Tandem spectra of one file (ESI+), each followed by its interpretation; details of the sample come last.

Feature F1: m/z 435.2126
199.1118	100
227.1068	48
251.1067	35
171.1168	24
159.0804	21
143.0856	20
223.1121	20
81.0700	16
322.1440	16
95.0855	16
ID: Tentative composition C22H31N2O7+. Another ion of the same compound would help confirm this. Estimated probability 0.55. RT = 296 s.
Peak formulas, by exact mass: 322.1440 C20H20NO3+; 227.1068 C15H15O2+; 223.1121 C16H15O+; 199.1118 C14H15O+; 171.1168 C13H15+; 159.0804 C11H11O+; 143.0856 C11H11+; 95.0855 C7H11+; 81.0700 C6H9+

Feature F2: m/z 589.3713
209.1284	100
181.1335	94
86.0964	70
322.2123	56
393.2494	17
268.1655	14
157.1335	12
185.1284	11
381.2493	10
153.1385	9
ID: Tentative composition C30H49N6O6+. Estimated probability 0.51. RT = 293 s.
Peak formulas, by exact mass: 393.2494 C20H33N4O4+; 381.2493 C19H33N4O4+; 322.2123 C17H28N3O3+; 268.1655 C13H22N3O3+; 209.1284 C11H17N2O2+; 185.1284 C9H17N2O2+; 181.1335 C10H17N2O+; 157.1335 C8H17N2O+; 153.1385 C9H17N2+; 86.0964 C5H12N+

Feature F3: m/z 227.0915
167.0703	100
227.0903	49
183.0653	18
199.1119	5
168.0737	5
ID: Ion C11H15O5+, likely [M+H]+ of C11H14O5; structure open. Estimated probability 0.90. RT = 315 s.
Peak formulas, by exact mass: 227.0903 C11H15O5+ (precursor); 183.0653 C9H11O4+ loss of C2H4O; 167.0703 C9H11O3+ loss of C2H4O2

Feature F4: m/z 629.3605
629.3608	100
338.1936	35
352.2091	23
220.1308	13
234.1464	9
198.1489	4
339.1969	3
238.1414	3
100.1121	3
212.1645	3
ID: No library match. Formula: undetermined. By mass alone: 100.1121 C6H14N+. RT = 309 s

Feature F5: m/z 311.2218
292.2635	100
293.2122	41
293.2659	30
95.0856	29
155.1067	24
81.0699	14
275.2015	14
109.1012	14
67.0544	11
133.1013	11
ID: Composition C18H31O4+; not identified further. Estimated probability 1.00. RT = 332 s.
Peak formulas, by exact mass: 293.2122 C18H29O3+ loss of H2O; 275.2015 C18H27O2+ loss of 2 H2O; 155.1067 C9H15O2+; 133.1013 C10H13+; 109.1012 C8H13+; 95.0856 C7H11+; 81.0699 C6H9+; 67.0544 C5H7+

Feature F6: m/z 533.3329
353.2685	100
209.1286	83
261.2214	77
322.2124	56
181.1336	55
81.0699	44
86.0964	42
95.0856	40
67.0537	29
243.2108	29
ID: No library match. Tentative formulas, best first: C28H45N4O6+, score 0.22. Precursor loses C6H12O6 to 353.2685. By mass alone: 95.0856 C7H11+, 86.0964 C5H12N+, 81.0699 C6H9+, 67.0537 C5H7+. RT = 313 s

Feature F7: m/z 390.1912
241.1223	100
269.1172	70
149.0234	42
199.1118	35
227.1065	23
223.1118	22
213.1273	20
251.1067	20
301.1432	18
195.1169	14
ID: Ion C21H28NO6+, likely [M+H]+ of C21H27NO6; structure open. Estimated probability 0.85. RT = 322 s.
Peak formulas, by exact mass: 301.1432 C18H21O4+ loss of C3H7NO2; 269.1172 C17H17O3+; 241.1223 C16H17O2+; 227.1065 C15H15O2+; 223.1118 C16H15O+; 213.1273 C15H17O+; 199.1118 C14H15O+; 195.1169 C15H15+; 149.0234 C8H5O3+

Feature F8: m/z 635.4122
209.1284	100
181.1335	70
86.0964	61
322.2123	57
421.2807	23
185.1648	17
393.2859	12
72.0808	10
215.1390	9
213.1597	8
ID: Ion C32H55N6O7+, likely [M+H]+ of C32H54N6O7; structure open. Class: Carboxylic acids and derivatives. Estimated probability 0.87. RT = 305 s.
Peak formulas, by exact mass: 421.2807 C22H37N4O4+; 322.2123 C17H28N3O3+; 215.1390 C10H19N2O3+; 213.1597 C11H21N2O2+; 209.1284 C11H17N2O2+; 185.1648 C10H21N2O+; 181.1335 C10H17N2O+; 86.0964 C5H12N+; 72.0808 C4H10N+

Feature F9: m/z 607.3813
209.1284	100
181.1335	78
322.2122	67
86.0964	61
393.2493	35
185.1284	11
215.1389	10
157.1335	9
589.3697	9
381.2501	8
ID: Tentative composition C30H51N6O7+. Estimated probability 0.68. RT = 294 s.
Structure candidates for C30H50N6O7 [M+H]+, most likely first: fusahexin, CC(C)CC1NC(=O)C(C)NC(=O)C(CC(C)C)NC(=O)C(CC(C)C)NC(=O)C2CCC3OC(C)C(NC1=O)C(=O)N32 0.10; CCC(C)C1NC(=O)C2CC=CN2C(=O)C(C(C)O)NC(=O)C(CC(C)C)NC(=O)C(C)NC(=O)C(CC(C)C)NC1=O (in silico) 0.07; none of these 0.83
Peak formulas, by exact mass: 589.3697 C30H49N6O6+ loss of H2O; 393.2493 C20H33N4O4+; 381.2501 C19H33N4O4+; 322.2122 C17H28N3O3+; 215.1389 C10H19N2O3+; 209.1284 C11H17N2O2+; 185.1284 C9H17N2O2+; 181.1335 C10H17N2O+; 157.1335 C8H17N2O+; 86.0964 C5H12N+

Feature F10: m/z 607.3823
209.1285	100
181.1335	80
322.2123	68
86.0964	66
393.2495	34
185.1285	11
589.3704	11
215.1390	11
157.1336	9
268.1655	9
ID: Tentative composition C30H51N6O7+. Estimated probability 0.68. RT = 283 s.
Structure candidates for C30H50N6O7 [M+H]+, most likely first: fusahexin, CC(C)CC1NC(=O)C(C)NC(=O)C(CC(C)C)NC(=O)C(CC(C)C)NC(=O)C2CCC3OC(C)C(NC1=O)C(=O)N32 0.10; CCC(C)C1NC(=O)C2CC=CN2C(=O)C(C(C)O)NC(=O)C(CC(C)C)NC(=O)C(C)NC(=O)C(CC(C)C)NC1=O (in silico) 0.07; none of these 0.83
Peak formulas, by exact mass: 589.3704 C30H49N6O6+ loss of H2O; 393.2495 C20H33N4O4+; 322.2123 C17H28N3O3+; 268.1655 C13H22N3O3+; 215.1390 C10H19N2O3+; 209.1285 C11H17N2O2+; 185.1285 C9H17N2O2+; 181.1335 C10H17N2O+; 157.1336 C8H17N2O+; 86.0964 C5H12N+

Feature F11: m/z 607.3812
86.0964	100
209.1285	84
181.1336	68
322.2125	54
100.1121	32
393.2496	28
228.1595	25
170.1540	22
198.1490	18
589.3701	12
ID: Tentative composition C30H51N6O7+. Estimated probability 0.68. RT = 304 s.
Structure candidates for C30H50N6O7 [M+H]+, most likely first: fusahexin, CC(C)CC1NC(=O)C(C)NC(=O)C(CC(C)C)NC(=O)C(CC(C)C)NC(=O)C2CCC3OC(C)C(NC1=O)C(=O)N32 0.10; CCC(C)C1NC(=O)C2CC=CN2C(=O)C(C(C)O)NC(=O)C(CC(C)C)NC(=O)C(C)NC(=O)C(CC(C)C)NC1=O (in silico) 0.07; none of these 0.83
Peak formulas, by exact mass: 589.3701 C30H49N6O6+ loss of H2O; 393.2496 C20H33N4O4+; 322.2125 C17H28N3O3+; 228.1595 C12H22NO3+; 209.1285 C11H17N2O2+; 198.1490 C11H20NO2+; 181.1336 C10H17N2O+; 170.1540 C10H20NO+; 100.1121 C6H14N+; 86.0964 C5H12N+

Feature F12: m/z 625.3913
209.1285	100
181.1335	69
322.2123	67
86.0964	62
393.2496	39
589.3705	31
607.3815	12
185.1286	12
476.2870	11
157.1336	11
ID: Tentative composition C30H53N6O8+. Estimated probability 0.65. RT = 278 s.
Peak formulas, by exact mass: 607.3815 C30H51N6O7+ loss of H2O; 589.3705 C30H49N6O6+ loss of 2 H2O; 476.2870 C24H38N5O5+; 322.2123 C17H28N3O3+; 209.1285 C11H17N2O2+; 185.1286 C9H17N2O2+; 181.1335 C10H17N2O+; 157.1336 C8H17N2O+; 86.0964 C5H12N+

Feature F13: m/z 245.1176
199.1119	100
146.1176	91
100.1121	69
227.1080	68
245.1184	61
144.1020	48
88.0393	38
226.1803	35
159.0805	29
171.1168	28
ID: Ion C15H17O3+, likely [M+H]+ of C15H16O3; structure open. RT = 274 s

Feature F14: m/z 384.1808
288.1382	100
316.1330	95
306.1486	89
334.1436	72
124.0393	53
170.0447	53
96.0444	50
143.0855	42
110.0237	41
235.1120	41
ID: Tentative composition C22H26NO5+. Estimated probability 0.59. RT = 311 s.
Structure candidates for C22H27NO6 [M+H-H2O]+, most likely first: Lucilactaene, CC=C(C=C(C)C=CC=CC=C(C)C(=O)C1C(O)=NC2(O)CCOC12)C(=O)OC 0.15; none of these 0.85
Peak formulas, by exact mass: 334.1436 C21H20NO3+ loss of CH6O2; 316.1330 C21H18NO2+ loss of CH8O3; 306.1486 C20H20NO2+ loss of C2H6O3; 288.1382 C20H18NO+ loss of C2H8O4; 235.1120 C17H15O+; 170.0447 C7H8NO4+; 143.0855 C11H11+; 124.0393 C6H6NO2+; 110.0237 C5H4NO2+; 96.0444 C5H6NO+

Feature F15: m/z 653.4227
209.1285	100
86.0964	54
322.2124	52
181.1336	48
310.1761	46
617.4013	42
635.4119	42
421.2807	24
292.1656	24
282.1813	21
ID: Ion C32H57N6O8+, likely [M+H]+ of C32H56N6O8; structure open. Class: Carboxylic acids and derivatives. Estimated probability 0.78. RT = 295 s.
Peak formulas, by exact mass: 635.4119 C32H55N6O7+ loss of H2O; 617.4013 C32H53N6O6+ loss of 2 H2O; 322.2124 C17H28N3O3+; 310.1761 C15H24N3O4+; 292.1656 C15H22N3O3+; 282.1813 C14H24N3O3+; 209.1285 C11H17N2O2+; 181.1336 C10H17N2O+; 86.0964 C5H12N+

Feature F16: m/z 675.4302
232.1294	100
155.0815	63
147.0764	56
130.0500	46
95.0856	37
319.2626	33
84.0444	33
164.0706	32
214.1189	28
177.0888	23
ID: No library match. Tentative formulas, best first: C34H60N4NaO8+, score 0.19. By mass alone: 155.0815 C7H11N2O2+, 147.0764 C5H11N2O3+, 130.0500 C5H8NO3+, 95.0856 C7H11+, 84.0444 C4H6NO+. Commonly read as 84.0444 (glutamate or glutamine fragment), though other structures fit. RT = 331 s

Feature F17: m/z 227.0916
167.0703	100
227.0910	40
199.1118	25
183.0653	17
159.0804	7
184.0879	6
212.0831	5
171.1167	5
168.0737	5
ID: Ion C11H15O5+, likely [M+H]+ of C11H14O5; structure open. Estimated probability 0.79. RT = 305 s.
Peak formulas, by exact mass: 227.0910 C11H15O5+ (precursor); 183.0653 C9H11O4+ loss of C2H4O; 167.0703 C9H11O3+ loss of C2H4O2

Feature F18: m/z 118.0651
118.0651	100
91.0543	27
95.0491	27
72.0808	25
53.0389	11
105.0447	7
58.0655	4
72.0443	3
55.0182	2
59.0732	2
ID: Tentative composition C8H8N+. RT = 288 s

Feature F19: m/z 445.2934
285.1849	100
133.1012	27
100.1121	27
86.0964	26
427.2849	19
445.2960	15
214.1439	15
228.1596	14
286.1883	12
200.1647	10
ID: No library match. Formula: undetermined. By mass alone: 133.1012 C10H13+, 100.1121 C6H14N+, 86.0964 C5H12N+. Commonly read as 86.0964 (leucine or isoleucine immonium), though other structures fit. RT = 331 s

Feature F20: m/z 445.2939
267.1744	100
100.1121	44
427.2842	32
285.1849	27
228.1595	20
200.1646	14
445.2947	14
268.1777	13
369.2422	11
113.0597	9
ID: Ion C27H41O5+, likely [M+H]+ of C27H40O5; structure open. A better scan would help confirm this. Estimated probability 0.81. RT = 342 s.
Peak formulas, by exact mass: 445.2947 C27H41O5+ (precursor); 427.2842 C27H39O4+ loss of H2O; 369.2422 C24H33O3+ loss of C3H8O2; 285.1849 C19H25O2+; 267.1744 C19H23O+; 113.0597 C6H9O2+

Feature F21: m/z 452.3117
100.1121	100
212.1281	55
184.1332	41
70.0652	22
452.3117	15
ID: Ion C24H42N3O5+, likely [M+H]+ of C24H41N3O5; structure open. Class: Peptidomimetics. Estimated probability 0.81. RT = 275 s.
Peak formulas, by exact mass: 452.3117 C24H42N3O5+ (precursor); 212.1281 C11H18NO3+; 184.1332 C10H18NO2+; 100.1121 C6H14N+; 70.0652 C4H8N+

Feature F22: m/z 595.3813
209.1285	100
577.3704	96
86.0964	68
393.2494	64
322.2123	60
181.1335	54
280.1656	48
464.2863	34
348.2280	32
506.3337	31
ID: Ion C29H51N6O7+, likely [M+H]+ of C29H50N6O7; structure open. Estimated probability 0.76. RT = 279 s.
Peak formulas, by exact mass: 577.3704 C29H49N6O6+ loss of H2O; 506.3337 C26H44N5O5+ loss of C3H7NO2; 464.2863 C23H38N5O5+; 393.2494 C20H33N4O4+; 348.2280 C19H30N3O3+; 322.2123 C17H28N3O3+; 280.1656 C14H22N3O3+; 209.1285 C11H17N2O2+; 181.1335 C10H17N2O+; 86.0964 C5H12N+

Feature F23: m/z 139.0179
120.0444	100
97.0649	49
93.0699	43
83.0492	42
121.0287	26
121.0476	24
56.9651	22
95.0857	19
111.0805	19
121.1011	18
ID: Likely calcium adduct ion: CaC4H7N2O+. A better scan would help confirm this. Estimated probability 0.77. RT = 332 s

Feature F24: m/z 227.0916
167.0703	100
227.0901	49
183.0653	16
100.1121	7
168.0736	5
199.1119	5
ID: Ion C11H15O5+, likely [M+H]+ of C11H14O5; structure open. Estimated probability 0.89. RT = 282 s.
Peak formulas, by exact mass: 227.0901 C11H15O5+ (precursor); 183.0653 C9H11O4+ loss of C2H4O; 167.0703 C9H11O3+ loss of C2H4O2

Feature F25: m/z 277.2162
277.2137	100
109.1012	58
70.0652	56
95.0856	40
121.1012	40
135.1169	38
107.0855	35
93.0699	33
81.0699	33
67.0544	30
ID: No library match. Formula: undetermined. By mass alone: 135.1169 C10H15+, 121.1012 C9H13+, 109.1012 C8H13+, 107.0855 C8H11+, 95.0856 C7H11+, 93.0699 C7H9+, 81.0699 C6H9+, 70.0652 C4H8N+, 67.0544 C5H7+. Commonly read as 70.0652 (proline immonium), though other structures fit. RT = 315 s

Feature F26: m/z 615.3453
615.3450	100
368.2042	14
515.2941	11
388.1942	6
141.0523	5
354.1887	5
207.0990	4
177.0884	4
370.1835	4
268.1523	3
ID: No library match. Formula: undetermined. RT = 308 s

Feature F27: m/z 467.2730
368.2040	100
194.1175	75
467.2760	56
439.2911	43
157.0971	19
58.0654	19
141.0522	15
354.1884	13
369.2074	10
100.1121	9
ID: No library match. Formula: undetermined. By mass alone: 157.0971 C7H13N2O2+, 100.1121 C6H14N+, 58.0654 C3H8N+. RT = 329 s

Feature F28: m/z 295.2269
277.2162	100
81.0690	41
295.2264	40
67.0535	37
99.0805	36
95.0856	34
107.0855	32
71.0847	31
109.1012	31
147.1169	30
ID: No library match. Formula: undetermined. Precursor loses H2O to 277.2162. By mass alone: 147.1169 C11H15+, 109.1012 C8H13+, 107.0855 C8H11+, 99.0805 C6H11O+, 95.0856 C7H11+. RT = 309 s

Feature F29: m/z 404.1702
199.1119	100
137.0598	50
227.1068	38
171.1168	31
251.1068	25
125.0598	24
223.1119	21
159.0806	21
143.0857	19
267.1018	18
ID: Ion C21H26NO7+, likely [M+H]+ of C21H25NO7; structure open. Estimated probability 0.85. RT = 271 s.
Peak formulas, by exact mass: 267.1018 C17H15O3+; 251.1068 C17H15O2+; 227.1068 C15H15O2+; 223.1119 C16H15O+; 199.1119 C14H15O+; 171.1168 C13H15+; 159.0806 C11H11O+; 143.0857 C11H11+; 137.0598 C8H9O2+; 125.0598 C7H9O2+

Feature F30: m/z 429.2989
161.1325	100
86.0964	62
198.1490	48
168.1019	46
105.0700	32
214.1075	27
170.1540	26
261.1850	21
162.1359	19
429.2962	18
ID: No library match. Formula: undetermined. By mass alone: 170.1540 C10H20NO+, 161.1325 C12H17+, 105.0700 C8H9+, 86.0964 C5H12N+. Commonly read as 86.0964 (leucine or isoleucine immonium), though other structures fit. RT = 348 s

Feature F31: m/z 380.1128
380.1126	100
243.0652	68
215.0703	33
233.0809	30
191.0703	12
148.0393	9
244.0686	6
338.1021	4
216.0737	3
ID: Ion C21H18NO6+, likely [M+H]+ of C21H17NO6; structure open. Estimated probability 0.89. RT = 280 s.
Peak formulas, by exact mass: 380.1126 C21H18NO6+ (precursor); 338.1021 C19H16NO5+ loss of C2H2O; 243.0652 C14H11O4+; 233.0809 C13H13O4+; 215.0703 C13H11O3+; 191.0703 C11H11O3+; 148.0393 C8H6NO2+

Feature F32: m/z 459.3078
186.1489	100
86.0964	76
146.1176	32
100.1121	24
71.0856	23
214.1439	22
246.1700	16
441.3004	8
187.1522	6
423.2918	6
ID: Ion C23H43N2O7+, likely [M+H]+ of C23H42N2O7; structure open. A better scan would help confirm this. Estimated probability 0.75. RT = 334 s.
Structure candidates for C23H42N2O7 [M+H]+, most likely first: Subenniatin B, CCC(C)C(C(=O)OC(C(=O)N(C)C(C(=O)O)C(C)C)C(C)C)N(C)C(=O)C(O)C(C)C 0.22; none of these 0.78
Peak formulas, by exact mass: 246.1700 C12H24NO4+; 214.1439 C11H20NO3+; 186.1489 C10H20NO2+; 146.1176 C7H16NO2+; 100.1121 C6H14N+; 86.0964 C5H12N+; 71.0856 C5H11+

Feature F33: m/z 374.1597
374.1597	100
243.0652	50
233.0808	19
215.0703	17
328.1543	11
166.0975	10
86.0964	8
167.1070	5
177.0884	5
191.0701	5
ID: Tentative composition C20H24NO6+. Estimated probability 0.59. RT = 287 s.
Peak formulas, by exact mass: 374.1597 C20H24NO6+ (precursor); 328.1543 C19H22NO4+ loss of CH2O2; 243.0652 C14H11O4+; 233.0808 C13H13O4+; 215.0703 C13H11O3+; 191.0701 C11H11O3+; 167.1070 C10H15O2+; 86.0964 C5H12N+

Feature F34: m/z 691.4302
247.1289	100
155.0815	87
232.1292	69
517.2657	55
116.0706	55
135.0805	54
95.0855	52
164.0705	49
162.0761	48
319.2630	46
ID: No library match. Formula: undetermined. By mass alone: 155.0815 C7H11N2O2+, 135.0805 C9H11O+, 116.0706 C5H10NO2+, 95.0855 C7H11+. RT = 343 s

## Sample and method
Species: Alternaria
Instrument: Q Exactive
Time: 3 weeks
Material: fungal culture extract
Method: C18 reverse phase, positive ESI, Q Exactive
Extract: ethyl acetate
Data set: Chemical and Genetic Fungal Diversity
Keywords: LCMS, ALTERNARIA
